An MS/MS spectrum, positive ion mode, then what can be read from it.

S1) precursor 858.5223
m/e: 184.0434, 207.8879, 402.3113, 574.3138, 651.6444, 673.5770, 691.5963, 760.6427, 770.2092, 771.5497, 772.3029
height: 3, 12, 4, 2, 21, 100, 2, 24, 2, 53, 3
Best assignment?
The ion is C46H78NNaO10P+. A better scan would help confirm this. It comes off at 2935 s.

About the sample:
Organism or sample type: Mus musculus
Instrument: LTQ Orbitrap Velos
Method: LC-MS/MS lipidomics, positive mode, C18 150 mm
Extract: MPLEx chloroform/methanol, lipid phase
Treatment: West Nile virus E218A mutant
Material: brain cortex
Strain: C57BL/6J
Time: 1 days
Dataset: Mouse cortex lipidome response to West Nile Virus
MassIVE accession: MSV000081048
